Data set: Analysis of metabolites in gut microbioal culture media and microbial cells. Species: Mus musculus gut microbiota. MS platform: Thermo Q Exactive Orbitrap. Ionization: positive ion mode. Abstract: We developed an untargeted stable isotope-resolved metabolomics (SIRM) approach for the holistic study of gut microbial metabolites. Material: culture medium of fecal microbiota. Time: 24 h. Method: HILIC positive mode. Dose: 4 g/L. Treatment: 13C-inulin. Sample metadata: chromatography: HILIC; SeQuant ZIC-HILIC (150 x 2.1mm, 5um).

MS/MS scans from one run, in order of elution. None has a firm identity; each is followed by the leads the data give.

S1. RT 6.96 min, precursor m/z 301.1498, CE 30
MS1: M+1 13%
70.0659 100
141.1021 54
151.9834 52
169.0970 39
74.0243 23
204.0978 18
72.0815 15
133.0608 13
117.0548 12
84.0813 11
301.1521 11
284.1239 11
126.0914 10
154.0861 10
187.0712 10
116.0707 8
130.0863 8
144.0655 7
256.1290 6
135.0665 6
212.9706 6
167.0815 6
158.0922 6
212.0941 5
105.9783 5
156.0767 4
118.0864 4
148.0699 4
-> [M+H]+ of C12H20N4O5; a weak lead is Pro-Ala-Asn, CC(NC(=O)C1CCCN1)C(=O)NC(CC(N)=O)C(=O)O or something close to it. Class: Peptidomimetics.
Possible structures for C12H20N4O5 [M+H]+ (probability): Pro-Ala-Asn, CC(NC(=O)C1CCCN1)C(=O)NC(CC(N)=O)C(=O)O, p=30% | something else, p=70%
Assigned peaks: m/z 301.1521 C12H21N4O5+ precursor | m/z 284.1239 C12H18N3O5+ loss of NH3 | m/z 256.1290 C11H18N3O4+ loss of CH3NO | m/z 204.0978 C7H14N3O4+ loss of C5H7NO | m/z 187.0712 C7H11N2O4+ loss of C5H10N2O | m/z 169.0970 C8H13N2O2+ loss of C4H8N2O3 | m/z 167.0815 C8H11N2O2+ loss of C4H10N2O3 | m/z 158.0922 C6H12N3O2+ loss of C6H9NO3 | m/z 156.0767 C6H10N3O2+ loss of C6H11NO3 | m/z 154.0861 C8H12NO2+ loss of C4H9N3O3 | m/z 144.0655 C6H10NO3+ loss of C6H11N3O2 | m/z 141.1021 C7H13N2O+ loss of C5H8N2O4 | m/z 135.0665 C6H7N4+ loss of C6H14O5 | m/z 133.0608 C4H9N2O3+ loss of C8H12N2O2 | m/z 130.0863 C6H12NO2+ loss of C6H9N3O3 | m/z 126.0914 C7H12NO+ loss of C5H9N3O4 | m/z 118.0864 C5H12NO2+ loss of C7H9N3O3 | m/z 117.0548 C5H9O3+ loss of C7H12N4O2 | m/z 116.0707 C5H10NO2+ loss of C7H11N3O3 | m/z 84.0813 C5H10N+ | m/z 74.0243 C2H4NO2+ | m/z 72.0815 C4H10N+ | m/z 70.0659 C4H8N+

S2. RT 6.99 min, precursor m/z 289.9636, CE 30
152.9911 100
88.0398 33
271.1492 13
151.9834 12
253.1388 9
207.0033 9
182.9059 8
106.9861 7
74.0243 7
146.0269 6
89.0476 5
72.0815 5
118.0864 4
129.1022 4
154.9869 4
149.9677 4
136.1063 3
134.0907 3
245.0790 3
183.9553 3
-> Fragments with one fitting formula: 88.0398 C3H6NO2+, 74.0243 C2H4NO2+.

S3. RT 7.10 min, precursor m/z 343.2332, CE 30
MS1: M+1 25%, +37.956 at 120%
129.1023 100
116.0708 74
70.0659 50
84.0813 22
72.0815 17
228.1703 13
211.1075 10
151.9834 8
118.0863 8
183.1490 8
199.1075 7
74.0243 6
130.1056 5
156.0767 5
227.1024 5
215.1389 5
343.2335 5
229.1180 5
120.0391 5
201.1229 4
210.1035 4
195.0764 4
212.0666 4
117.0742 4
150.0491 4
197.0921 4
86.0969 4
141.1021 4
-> [M+H]+ of C16H30N4O4; a weak lead is Lys-Val-Pro, CC(C)C(NC(=O)C(N)CCCCN)C(=O)N1CCCC1C(=O)O or something close to it. Class: Carboxylic acids and derivatives.
Possible structures for C16H30N4O4 [M+H]+ (probability): Lys-Val-Pro, CC(C)C(NC(=O)C(N)CCCCN)C(=O)N1CCCC1C(=O)O, p=65% | something else, p=35%
Assigned peaks: m/z 343.2335 C16H31N4O4+ precursor | m/z 229.1180 C10H17N2O4+ loss of C6H14N2 | m/z 228.1703 C11H22N3O2+ loss of C5H9NO2 | m/z 227.1024 C10H15N2O4+ loss of C6H16N2 | m/z 215.1389 C10H19N2O3+ loss of C6H12N2O | m/z 211.1075 C10H15N2O3+ loss of C6H16N2O | m/z 201.1229 C9H17N2O3+ loss of C7H14N2O | m/z 199.1075 C9H15N2O3+ loss of C7H16N2O | m/z 183.1490 C10H19N2O+ loss of C6H12N2O3 | m/z 156.0767 C6H10N3O2+ loss of C10H21NO2 | m/z 129.1023 C6H13N2O+ | m/z 118.0863 C5H12NO2+ | m/z 116.0708 C5H10NO2+ | m/z 84.0813 C5H10N+ | m/z 74.0243 C2H4NO2+ | m/z 72.0815 C4H10N+ | m/z 70.0659 C4H8N+

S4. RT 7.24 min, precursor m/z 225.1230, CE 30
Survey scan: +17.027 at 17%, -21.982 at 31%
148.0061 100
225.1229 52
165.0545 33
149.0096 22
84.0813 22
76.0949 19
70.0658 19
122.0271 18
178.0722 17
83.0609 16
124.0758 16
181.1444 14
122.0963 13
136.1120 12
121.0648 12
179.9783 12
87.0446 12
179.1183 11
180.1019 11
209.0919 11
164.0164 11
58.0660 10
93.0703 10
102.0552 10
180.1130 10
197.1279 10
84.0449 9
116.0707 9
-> Ion formula probably C11H17N2O3+. This scan alone may not settle the call.
Assigned peaks: m/z 225.1229 C11H17N2O3+ precursor | m/z 209.0919 C10H13N2O3+ loss of CH4 | m/z 197.1279 C10H17N2O2+ loss of CO | m/z 180.1019 C10H14NO2+ loss of CH3NO | m/z 179.1183 C10H15N2O+ loss of CH2O2 | m/z 165.0545 C9H9O3+ loss of C2H8N2 | m/z 136.1120 C9H14N+ loss of C2H3NO3 | m/z 124.0758 C7H10NO+ loss of C4H7NO2 | m/z 122.0963 C8H12N+ loss of C3H5NO3 | m/z 121.0648 C8H9O+ loss of C3H8N2O2 | m/z 116.0707 C5H10NO2+ loss of C6H7NO | m/z 102.0552 C4H8NO2+ loss of C7H9NO | m/z 93.0703 C7H9+ loss of C4H8N2O3 | m/z 87.0446 C4H7O2+ loss of C7H10N2O | m/z 84.0813 C5H10N+ loss of C6H7NO3 | m/z 84.0449 C4H6NO+ loss of C7H11NO2 | m/z 83.0609 C4H7N2+ loss of C7H10O3 | m/z 70.0658 C4H8N+ loss of C7H9NO3 | m/z 58.0660 C3H8N+ loss of C8H9NO3

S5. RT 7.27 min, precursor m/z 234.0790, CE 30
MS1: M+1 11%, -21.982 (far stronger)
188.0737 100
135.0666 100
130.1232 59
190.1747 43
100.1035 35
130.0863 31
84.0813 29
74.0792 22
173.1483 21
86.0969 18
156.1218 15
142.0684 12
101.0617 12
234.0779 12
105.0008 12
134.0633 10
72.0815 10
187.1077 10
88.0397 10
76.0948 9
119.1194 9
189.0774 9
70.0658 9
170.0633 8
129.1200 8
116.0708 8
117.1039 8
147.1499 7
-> Ion C9H16NO4S+, likely [M+H]+ of C9H15NO4S; structure open. Class: Carboxylic acids and derivatives. This scan alone may not settle the call.
Assigned peaks: m/z 234.0779 C9H16NO4S+ precursor | m/z 188.0737 C8H14NO2S+ loss of CH2O2 | m/z 170.0633 C8H12NOS+ loss of CH2O2 + H2O | m/z 142.0684 C7H12NS+ loss of C2H4O4 | m/z 134.0633 C5H12NOS+ loss of C4H4O3 | m/z 130.1232 C7H16NO+ loss of C2O3S | m/z 130.0863 C6H12NO2+ loss of C3H4O2S | m/z 116.0708 C5H10NO2+ loss of C4H6O2S | m/z 105.0008 C3H5O2S+ loss of C6H11NO2 | m/z 88.0397 C3H6NO2+ loss of C6H10O2S | m/z 86.0969 C5H12N+ loss of C4H4O4S | m/z 84.0813 C5H10N+ loss of C4H6O4S | m/z 72.0815 C4H10N+ loss of C5H6O4S | m/z 70.0658 C4H8N+ loss of C5H8O4S

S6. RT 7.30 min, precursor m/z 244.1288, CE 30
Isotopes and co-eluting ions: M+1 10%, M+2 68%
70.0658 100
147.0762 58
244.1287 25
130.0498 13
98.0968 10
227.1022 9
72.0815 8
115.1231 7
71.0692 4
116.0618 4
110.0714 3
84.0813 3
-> Likely Pro-Gln, NC(=O)CCC(NC(=O)C1CCCN1)C(=O)O or a close isomer (C10H17N3O4, [M+H]+). Class: Carboxylic acids and derivatives.
Possible structures for C10H17N3O4 [M+H]+ (probability): Pro-Gln, NC(=O)CCC(NC(=O)C1CCCN1)C(=O)O, p=40% | something else, p=60%
Assigned peaks: m/z 244.1287 C10H18N3O4+ precursor | m/z 227.1022 C10H15N2O4+ loss of NH3 | m/z 147.0762 C5H11N2O3+ loss of C5H7NO | m/z 130.0498 C5H8NO3+ loss of C5H10N2O | m/z 115.1231 C6H15N2+ loss of C4H3NO4 | m/z 98.0968 C6H12N+ loss of C4H6N2O4 | m/z 72.0815 C4H10N+ loss of C6H8N2O4 | m/z 70.0658 C4H8N+ loss of C6H10N2O4

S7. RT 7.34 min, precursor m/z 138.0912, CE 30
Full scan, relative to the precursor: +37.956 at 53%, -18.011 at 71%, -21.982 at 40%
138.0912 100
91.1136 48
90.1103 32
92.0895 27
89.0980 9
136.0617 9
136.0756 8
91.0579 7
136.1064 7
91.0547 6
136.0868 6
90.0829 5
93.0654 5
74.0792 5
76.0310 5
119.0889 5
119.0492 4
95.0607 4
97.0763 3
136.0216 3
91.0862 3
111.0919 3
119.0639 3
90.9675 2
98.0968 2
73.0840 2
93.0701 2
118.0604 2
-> Ion formula probably C8H12NO+.

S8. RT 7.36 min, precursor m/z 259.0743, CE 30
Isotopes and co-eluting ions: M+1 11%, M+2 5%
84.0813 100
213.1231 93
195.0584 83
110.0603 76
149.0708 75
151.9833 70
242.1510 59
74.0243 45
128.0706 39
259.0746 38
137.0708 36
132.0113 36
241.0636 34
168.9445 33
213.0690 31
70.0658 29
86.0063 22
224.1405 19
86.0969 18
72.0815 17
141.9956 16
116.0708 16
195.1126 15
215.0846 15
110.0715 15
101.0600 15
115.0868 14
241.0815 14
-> Ion formula probably C10H15N2O4S+.
Assigned peaks: m/z 259.0746 C10H15N2O4S+ precursor | m/z 241.0636 C10H13N2O3S+ loss of H2O | m/z 215.0846 C9H15N2O2S+ loss of CO2 | m/z 213.0690 C9H13N2O2S+ loss of CH2O2 | m/z 195.1126 C10H15N2O2+ loss of O2S | m/z 195.0584 C9H11N2OS+ loss of CH2O2 + H2O | m/z 149.0708 C8H9N2O+ loss of C2H6O3S | m/z 141.9956 C5H4NO2S+ loss of C5H11NO2 | m/z 137.0708 C7H9N2O+ loss of C3H6O3S | m/z 132.0113 C4H6NO2S+ loss of C6H9NO2 | m/z 128.0706 C6H10NO2+ loss of C4H5NO2S | m/z 116.0708 C5H10NO2+ loss of C5H5NO2S | m/z 115.0868 C5H11N2O+ loss of C5H4O3S | m/z 110.0603 C6H8NO+ loss of C4H7NO3S | m/z 101.0600 C5H9O2+ loss of C5H6N2O2S | m/z 86.0969 C5H12N+ loss of C5H3NO4S | m/z 86.0063 C3H4NS+ loss of C7H11NO4 | m/z 84.0813 C5H10N+ loss of C5H5NO4S | m/z 74.0243 C2H4NO2+ loss of C8H11NO2S | m/z 72.0815 C4H10N+ loss of C6H5NO4S | m/z 70.0658 C4H8N+ loss of C6H7NO4S

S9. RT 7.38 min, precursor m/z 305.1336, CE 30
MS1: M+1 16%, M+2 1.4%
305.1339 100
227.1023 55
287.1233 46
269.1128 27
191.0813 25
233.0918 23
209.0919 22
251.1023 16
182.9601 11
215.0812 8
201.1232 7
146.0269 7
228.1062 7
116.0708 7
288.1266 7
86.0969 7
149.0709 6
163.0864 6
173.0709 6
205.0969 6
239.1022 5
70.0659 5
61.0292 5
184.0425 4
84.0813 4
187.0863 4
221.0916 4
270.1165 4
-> Likely Deoxyfructosazine, OCC(O)C(O)Cc1cnc(C(O)C(O)C(O)CO)cn1 or a close isomer (C12H20N2O7, [M+H]+). Class: Diazines.
Possible structures for C12H20N2O7 [M+H]+ (probability): Deoxyfructosazine, OCC(O)C(O)Cc1cnc(C(O)C(O)C(O)CO)cn1, p=11% | OCC(O)C(O)Cc1cncc(C(O)C(O)C(O)CO)n1, p=10% | something else, p=79%
Assigned peaks: m/z 305.1339 C12H21N2O7+ precursor | m/z 287.1233 C12H19N2O6+ loss of H2O | m/z 269.1128 C12H17N2O5+ loss of 2 H2O | m/z 251.1023 C12H15N2O4+ loss of 3 H2O | m/z 239.1022 C11H15N2O4+ loss of CH6O3 | m/z 233.0918 C12H13N2O3+ loss of H8O4 | m/z 227.1023 C10H15N2O4+ loss of C2H6O3 | m/z 221.0916 C11H13N2O3+ loss of CH8O4 | m/z 215.0812 C12H11N2O2+ loss of H10O5 | m/z 209.0919 C10H13N2O3+ loss of C2H8O4 | m/z 205.0969 C11H13N2O2+ loss of CH8O5 | m/z 201.1232 C9H17N2O3+ loss of C3H4O4 | m/z 191.0813 C10H11N2O2+ loss of C2H10O5 | m/z 187.0863 C11H11N2O+ loss of CH10O6 | m/z 173.0709 C10H9N2O+ loss of C2H12O6 | m/z 163.0864 C9H11N2O+ loss of C3H10O6 | m/z 149.0709 C8H9N2O+ loss of C4H12O6 | m/z 116.0708 C5H10NO2+ loss of C7H11NO5 | m/z 86.0969 C5H12N+ | m/z 84.0813 C5H10N+ | m/z 70.0659 C4H8N+ | m/z 61.0292 C2H5O2+

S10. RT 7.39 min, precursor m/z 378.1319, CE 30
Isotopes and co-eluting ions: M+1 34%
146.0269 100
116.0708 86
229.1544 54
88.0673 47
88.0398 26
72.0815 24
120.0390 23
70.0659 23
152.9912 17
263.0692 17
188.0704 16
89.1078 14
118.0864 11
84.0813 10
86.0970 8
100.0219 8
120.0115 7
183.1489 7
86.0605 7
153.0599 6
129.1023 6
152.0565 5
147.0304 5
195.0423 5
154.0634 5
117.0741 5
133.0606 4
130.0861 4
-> Fragments with one fitting formula: 129.1023 C6H13N2O+, 118.0864 C5H12NO2+, 116.0708 C5H10NO2+, 89.1078 C4H13N2+, 88.0398 C3H6NO2+, 86.0970 C5H12N+, 86.0605 C4H8NO+, 84.0813 C5H10N+, 72.0815 C4H10N+, 70.0659 C4H8N+. Commonly read as 70.0659 (proline immonium), though other structures fit.

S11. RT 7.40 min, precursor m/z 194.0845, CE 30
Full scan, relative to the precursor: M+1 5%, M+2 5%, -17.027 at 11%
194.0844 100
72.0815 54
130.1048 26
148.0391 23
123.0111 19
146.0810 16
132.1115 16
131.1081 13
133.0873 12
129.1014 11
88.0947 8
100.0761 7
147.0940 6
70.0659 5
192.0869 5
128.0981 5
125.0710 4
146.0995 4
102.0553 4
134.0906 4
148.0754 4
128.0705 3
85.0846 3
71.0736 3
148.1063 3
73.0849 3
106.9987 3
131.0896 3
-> Ion formula C7H16NO3S+; adduct and structure open. This ion alone may not settle the call.

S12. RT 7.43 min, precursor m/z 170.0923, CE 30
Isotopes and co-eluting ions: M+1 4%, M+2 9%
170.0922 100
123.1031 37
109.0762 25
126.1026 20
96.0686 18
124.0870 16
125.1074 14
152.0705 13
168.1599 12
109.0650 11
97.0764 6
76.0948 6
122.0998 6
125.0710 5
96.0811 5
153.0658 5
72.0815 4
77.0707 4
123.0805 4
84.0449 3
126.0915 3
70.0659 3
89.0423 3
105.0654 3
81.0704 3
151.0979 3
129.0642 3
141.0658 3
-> Ion C7H12N3O2+, likely [M+H]+ of C7H11N3O2; structure open.
Possible structures for C7H11N3O2 [M+H]+ (probability): 3-methylhistidine, Cn1cncc1CC(N)C(=O)O, p=14% | 1-Methyl-L-histidine, Cn1cnc(CC(N)C(=O)O)c1, p=10% | something else, p=76%
Assigned peaks: m/z 170.0922 C7H12N3O2+ precursor | m/z 153.0658 C7H9N2O2+ loss of NH3 | m/z 141.0658 C6H9N2O2+ loss of CH3N | m/z 126.1026 C6H12N3+ loss of CO2 | m/z 125.0710 C6H9N2O+ loss of CH3NO | m/z 124.0870 C6H10N3+ loss of CH2O2 | m/z 109.0762 C6H9N2+ loss of CH3NO2 | m/z 105.0654 C3H9N2O2+ loss of C4H3N | m/z 97.0764 C5H9N2+ loss of C2H3NO2 | m/z 96.0811 C6H10N+ loss of CH2N2O2 | m/z 84.0449 C4H6NO+ loss of C3H6N2O | m/z 81.0704 C6H9+ loss of CH3N3O2 | m/z 77.0707 C2H9N2O+ loss of C5H3NO | m/z 72.0815 C4H10N+ loss of C3H2N2O2 | m/z 70.0659 C4H8N+ loss of C3H4N2O2

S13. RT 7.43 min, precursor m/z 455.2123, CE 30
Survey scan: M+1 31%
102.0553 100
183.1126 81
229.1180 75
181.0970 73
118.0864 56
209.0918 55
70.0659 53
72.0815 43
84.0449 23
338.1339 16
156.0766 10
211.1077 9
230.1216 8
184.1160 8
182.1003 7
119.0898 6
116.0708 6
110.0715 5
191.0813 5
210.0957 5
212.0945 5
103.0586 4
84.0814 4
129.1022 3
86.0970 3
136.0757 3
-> Ion C20H31N4O8+, likely [M+H]+ of C20H30N4O8; structure open. Class: Polypeptides.
Possible structures for C20H32N4O9 [M+H-H2O]+ (probability): CC(C)C(NC(=O)C(CCC(=O)O)NC(=O)C1CCCN1C(=O)C(N)CCC(=O)O)C(=O)O (in silico), p=10% | something else, p=90%
Assigned peaks: m/z 338.1339 C15H20N3O6+ loss of C5H11NO2 | m/z 229.1180 C10H17N2O4+ | m/z 211.1077 C10H15N2O3+ | m/z 209.0918 C10H13N2O3+ | m/z 191.0813 C10H11N2O2+ | m/z 183.1126 C9H15N2O2+ | m/z 181.0970 C9H13N2O2+ | m/z 156.0766 C6H10N3O2+ | m/z 118.0864 C5H12NO2+ | m/z 116.0708 C5H10NO2+ | m/z 110.0715 C5H8N3+ | m/z 102.0553 C4H8NO2+ | m/z 84.0449 C4H6NO+ | m/z 72.0815 C4H10N+ | m/z 70.0659 C4H8N+

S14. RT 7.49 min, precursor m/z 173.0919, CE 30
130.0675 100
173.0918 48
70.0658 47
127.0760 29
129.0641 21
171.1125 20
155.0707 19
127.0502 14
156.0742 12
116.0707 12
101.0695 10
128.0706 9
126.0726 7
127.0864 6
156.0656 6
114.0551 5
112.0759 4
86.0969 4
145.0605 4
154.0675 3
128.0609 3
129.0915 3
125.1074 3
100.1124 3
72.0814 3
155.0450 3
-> Ion formula C7H13N2O3+; adduct and structure open. Some main peaks are unassigned, so the spectrum may be mixed. The spectrum may be mixed.

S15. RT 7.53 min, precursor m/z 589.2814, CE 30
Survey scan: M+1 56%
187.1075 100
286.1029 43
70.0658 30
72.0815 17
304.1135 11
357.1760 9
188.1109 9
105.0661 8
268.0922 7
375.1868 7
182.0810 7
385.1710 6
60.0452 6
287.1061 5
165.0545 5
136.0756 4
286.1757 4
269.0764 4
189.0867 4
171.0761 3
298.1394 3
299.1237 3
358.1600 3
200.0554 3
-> Ion C24H41N6O11+, likely [M+H]+ of C24H40N6O11; structure open.
Assigned peaks: m/z 286.1029 C11H16N3O6+ | m/z 187.1075 C8H15N2O3+ | m/z 182.0810 C9H12NO3+ | m/z 165.0545 C9H9O3+ | m/z 136.0756 C8H10NO+ | m/z 105.0661 C3H9N2O2+ | m/z 72.0815 C4H10N+ | m/z 70.0658 C4H8N+ | m/z 60.0452 C2H6NO+

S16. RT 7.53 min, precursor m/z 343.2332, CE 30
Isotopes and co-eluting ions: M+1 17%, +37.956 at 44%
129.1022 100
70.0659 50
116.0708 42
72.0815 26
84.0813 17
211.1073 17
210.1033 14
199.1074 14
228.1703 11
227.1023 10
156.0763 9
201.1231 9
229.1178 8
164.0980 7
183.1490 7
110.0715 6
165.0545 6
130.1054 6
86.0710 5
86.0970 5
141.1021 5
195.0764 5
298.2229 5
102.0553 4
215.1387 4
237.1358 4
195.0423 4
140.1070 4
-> [M+H]+ of C16H30N4O4; a weak lead is Lys-Val-Pro, CC(C)C(NC(=O)C(N)CCCCN)C(=O)N1CCCC1C(=O)O or something close to it. Class: Carboxylic acids and derivatives.
Possible structures for C16H30N4O4 [M+H]+ (probability): Lys-Val-Pro, CC(C)C(NC(=O)C(N)CCCCN)C(=O)N1CCCC1C(=O)O, p=63% | something else, p=37%
Assigned peaks: m/z 229.1178 C10H17N2O4+ loss of C6H14N2 | m/z 228.1703 C11H22N3O2+ loss of C5H9NO2 | m/z 227.1023 C10H15N2O4+ loss of C6H16N2 | m/z 215.1387 C10H19N2O3+ loss of C6H12N2O | m/z 211.1073 C10H15N2O3+ loss of C6H16N2O | m/z 201.1231 C9H17N2O3+ loss of C7H14N2O | m/z 199.1074 C9H15N2O3+ loss of C7H16N2O | m/z 183.1490 C10H19N2O+ loss of C6H12N2O3 | m/z 165.0545 C9H9O3+ loss of C7H22N4O | m/z 156.0763 C6H10N3O2+ loss of C10H21NO2 | m/z 141.1021 C7H13N2O+ | m/z 129.1022 C6H13N2O+ | m/z 116.0708 C5H10NO2+ | m/z 110.0715 C5H8N3+ | m/z 102.0553 C4H8NO2+ | m/z 86.0970 C5H12N+ | m/z 86.0710 C3H8N3+ | m/z 84.0813 C5H10N+ | m/z 72.0815 C4H10N+ | m/z 70.0659 C4H8N+

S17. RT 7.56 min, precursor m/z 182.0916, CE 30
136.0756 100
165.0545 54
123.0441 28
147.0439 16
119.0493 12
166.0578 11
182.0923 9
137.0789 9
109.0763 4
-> Ion formula probably C8H12N3O2+. The spectrum may be mixed.

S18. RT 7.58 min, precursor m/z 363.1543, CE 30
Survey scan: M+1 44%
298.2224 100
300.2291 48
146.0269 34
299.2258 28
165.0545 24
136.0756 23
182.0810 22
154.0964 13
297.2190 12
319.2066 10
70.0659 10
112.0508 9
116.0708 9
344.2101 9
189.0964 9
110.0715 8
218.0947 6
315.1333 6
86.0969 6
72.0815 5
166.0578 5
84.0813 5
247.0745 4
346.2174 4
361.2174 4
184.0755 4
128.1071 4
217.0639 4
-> Ion formula probably C18H23N2O6+. This ion alone may not settle the call. Some main peaks are unassigned, so the spectrum may be mixed.

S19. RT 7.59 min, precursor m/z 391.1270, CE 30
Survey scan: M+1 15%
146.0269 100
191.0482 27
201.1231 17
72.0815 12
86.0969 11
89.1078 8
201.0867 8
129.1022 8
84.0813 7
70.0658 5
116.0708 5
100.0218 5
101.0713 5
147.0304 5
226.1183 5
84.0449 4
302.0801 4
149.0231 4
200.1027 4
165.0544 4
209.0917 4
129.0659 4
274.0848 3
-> Ion formula probably C14H23N4O7S+.
Assigned peaks: m/z 226.1183 C10H16N3O3+ loss of C4H7NO4S | m/z 201.1231 C9H17N2O3+ loss of C5H6N2O4S | m/z 201.0867 C8H13N2O4+ loss of C6H10N2O3S | m/z 191.0482 C6H11N2O3S+ | m/z 146.0269 C5H8NO2S+ | m/z 129.1022 C6H13N2O+ | m/z 116.0708 C5H10NO2+ | m/z 101.0713 C4H9N2O+ | m/z 100.0218 C4H6NS+ | m/z 89.1078 C4H13N2+ | m/z 86.0969 C5H12N+ | m/z 84.0813 C5H10N+ | m/z 84.0449 C4H6NO+ | m/z 72.0815 C4H10N+ | m/z 70.0658 C4H8N+
